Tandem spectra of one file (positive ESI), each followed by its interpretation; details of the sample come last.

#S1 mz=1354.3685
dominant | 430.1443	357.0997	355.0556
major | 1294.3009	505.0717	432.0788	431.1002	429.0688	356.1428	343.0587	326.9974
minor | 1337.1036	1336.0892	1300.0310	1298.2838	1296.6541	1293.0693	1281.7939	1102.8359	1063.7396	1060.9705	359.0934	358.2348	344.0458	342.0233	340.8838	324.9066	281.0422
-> Likely siloxane background ion. A better scan would help confirm this. (p = 0.92). It comes off at 26.5 min.

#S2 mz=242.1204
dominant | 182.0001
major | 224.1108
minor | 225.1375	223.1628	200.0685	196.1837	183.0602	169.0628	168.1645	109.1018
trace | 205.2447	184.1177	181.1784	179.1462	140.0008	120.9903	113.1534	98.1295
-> Losses from the precursor: H2O to 224.1108. Fragments with one fitting formula: 109.1018 C8H13+. Formula: undetermined. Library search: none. It comes off at 26.6 min.

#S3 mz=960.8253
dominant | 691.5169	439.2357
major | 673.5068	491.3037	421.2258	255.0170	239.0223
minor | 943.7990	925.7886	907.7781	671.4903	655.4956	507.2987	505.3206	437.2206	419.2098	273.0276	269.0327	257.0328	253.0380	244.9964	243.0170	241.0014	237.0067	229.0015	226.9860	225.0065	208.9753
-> Losses from the precursor: NH3 to 943.7990, H2O + NH3 to 925.7886. Formula: undetermined. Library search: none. It comes off at 28.6 min.

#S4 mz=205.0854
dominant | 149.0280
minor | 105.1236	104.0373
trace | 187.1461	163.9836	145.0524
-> Best ion formula, uncertain: C12H13O3+. Much of the strong signal is not assigned to this ion. It comes off at 28.2 min.

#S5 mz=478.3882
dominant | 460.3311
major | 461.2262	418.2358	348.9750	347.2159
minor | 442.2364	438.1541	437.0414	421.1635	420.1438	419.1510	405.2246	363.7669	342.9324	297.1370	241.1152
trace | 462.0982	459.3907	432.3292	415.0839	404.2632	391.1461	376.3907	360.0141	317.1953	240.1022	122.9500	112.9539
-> Best ion formula, uncertain: C29H52NO4+. Much of the strong signal is not assigned to this ion. It comes off at 28.1 min.

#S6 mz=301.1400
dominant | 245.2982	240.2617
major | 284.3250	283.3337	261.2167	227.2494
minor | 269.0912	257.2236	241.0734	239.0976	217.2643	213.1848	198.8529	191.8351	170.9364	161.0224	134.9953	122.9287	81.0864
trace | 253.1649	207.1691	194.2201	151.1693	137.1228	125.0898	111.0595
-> Best ion formula, uncertain: C16H22NaO4+. A better scan would help confirm this. It comes off at 28.3 min.

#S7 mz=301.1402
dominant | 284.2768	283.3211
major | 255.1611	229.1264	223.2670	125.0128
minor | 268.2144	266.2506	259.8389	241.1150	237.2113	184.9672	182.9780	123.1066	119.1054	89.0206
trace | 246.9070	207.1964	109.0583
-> Best ion formula, uncertain: C16H22NaO4+. A better scan would help confirm this. It comes off at 28.1 min.

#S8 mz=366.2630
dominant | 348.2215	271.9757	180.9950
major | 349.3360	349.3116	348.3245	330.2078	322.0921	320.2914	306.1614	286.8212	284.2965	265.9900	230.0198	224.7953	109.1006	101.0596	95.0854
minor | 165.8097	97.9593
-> Best ion formula, uncertain: C21H36NO4+. A better scan would help confirm this. It comes off at 28.7 min.

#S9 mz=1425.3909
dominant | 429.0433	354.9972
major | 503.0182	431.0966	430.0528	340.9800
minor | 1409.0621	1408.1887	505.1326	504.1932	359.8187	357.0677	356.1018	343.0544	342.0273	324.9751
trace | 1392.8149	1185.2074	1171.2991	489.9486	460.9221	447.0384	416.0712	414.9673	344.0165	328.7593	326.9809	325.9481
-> Likely siloxane background ion. A better scan would help confirm this. (p = 0.93). It comes off at 26.7 min.

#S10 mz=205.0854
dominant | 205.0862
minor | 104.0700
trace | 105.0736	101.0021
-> Composition C12H13O3+; not identified further. A better scan would help confirm this. It comes off at 28.8 min.

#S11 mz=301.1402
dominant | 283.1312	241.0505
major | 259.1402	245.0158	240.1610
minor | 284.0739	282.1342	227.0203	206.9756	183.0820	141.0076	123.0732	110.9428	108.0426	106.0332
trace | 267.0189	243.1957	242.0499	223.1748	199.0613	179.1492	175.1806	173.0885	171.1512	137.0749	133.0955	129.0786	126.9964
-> Best ion formula, uncertain: C16H22NaO4+. A better scan would help confirm this. It comes off at 28.8 min.

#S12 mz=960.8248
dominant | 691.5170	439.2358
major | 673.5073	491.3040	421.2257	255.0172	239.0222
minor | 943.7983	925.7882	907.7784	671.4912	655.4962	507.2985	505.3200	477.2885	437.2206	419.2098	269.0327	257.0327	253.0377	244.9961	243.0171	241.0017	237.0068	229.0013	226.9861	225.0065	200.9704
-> Losses from the precursor: NH3 to 943.7983, H2O + NH3 to 925.7882. Formula: undetermined. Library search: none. It comes off at 28.0 min.

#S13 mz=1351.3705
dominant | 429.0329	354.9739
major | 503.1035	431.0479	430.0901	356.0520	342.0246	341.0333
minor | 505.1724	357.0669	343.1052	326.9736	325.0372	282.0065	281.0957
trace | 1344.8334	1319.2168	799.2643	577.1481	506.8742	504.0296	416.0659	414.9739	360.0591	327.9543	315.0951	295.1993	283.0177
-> Likely siloxane background ion. A better scan would help confirm this. (p = 0.93). It comes off at 26.5 min.

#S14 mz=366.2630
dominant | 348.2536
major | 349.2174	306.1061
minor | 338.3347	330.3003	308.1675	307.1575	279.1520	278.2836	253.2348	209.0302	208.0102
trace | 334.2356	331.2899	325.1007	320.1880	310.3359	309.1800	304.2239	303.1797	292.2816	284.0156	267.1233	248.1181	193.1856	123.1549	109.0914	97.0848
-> Best ion formula, uncertain: C21H36NO4+. Much of the strong signal is not assigned to this ion. It comes off at 28.7 min.

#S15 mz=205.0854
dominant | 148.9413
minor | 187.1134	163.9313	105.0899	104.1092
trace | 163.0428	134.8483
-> Composition C12H13O3+; not identified further. A better scan would help confirm this. Much of the strong signal is not assigned to this ion. It comes off at 28.6 min.

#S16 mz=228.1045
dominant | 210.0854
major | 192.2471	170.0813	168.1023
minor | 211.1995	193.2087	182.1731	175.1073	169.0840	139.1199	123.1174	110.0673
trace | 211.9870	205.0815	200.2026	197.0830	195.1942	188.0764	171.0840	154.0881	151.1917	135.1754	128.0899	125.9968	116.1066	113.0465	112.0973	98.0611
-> Fragments with one fitting formula: 123.1174 C9H15+, 98.0611 C5H8NO+. Formula: undetermined. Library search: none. It comes off at 28.5 min.

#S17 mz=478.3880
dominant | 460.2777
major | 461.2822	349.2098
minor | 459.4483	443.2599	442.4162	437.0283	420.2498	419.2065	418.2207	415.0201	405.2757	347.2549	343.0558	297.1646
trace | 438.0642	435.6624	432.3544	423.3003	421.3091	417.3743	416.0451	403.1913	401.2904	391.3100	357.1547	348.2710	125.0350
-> Best ion formula, uncertain: C29H52NO4+. Much of the strong signal is not assigned to this ion. It comes off at 28.4 min.

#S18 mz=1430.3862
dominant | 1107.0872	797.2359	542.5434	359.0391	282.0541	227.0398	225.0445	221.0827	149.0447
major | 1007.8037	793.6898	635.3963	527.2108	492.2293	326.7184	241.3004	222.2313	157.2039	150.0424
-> Likely siloxane background ion. A better scan would help confirm this. (p = 0.93). It comes off at 26.7 min.

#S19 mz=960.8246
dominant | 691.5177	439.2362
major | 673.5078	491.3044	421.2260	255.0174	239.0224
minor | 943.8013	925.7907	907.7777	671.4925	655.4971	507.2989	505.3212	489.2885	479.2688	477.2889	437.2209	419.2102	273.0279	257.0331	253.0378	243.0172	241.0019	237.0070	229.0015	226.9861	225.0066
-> Losses from the precursor: NH3 to 943.8013, H2O + NH3 to 925.7907. Formula: undetermined. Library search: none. It comes off at 28.4 min.

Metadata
MS platform: LTQ Velos ETD
Method: LC-MS/MS lipidomics positive mode
Run type: blank
Project: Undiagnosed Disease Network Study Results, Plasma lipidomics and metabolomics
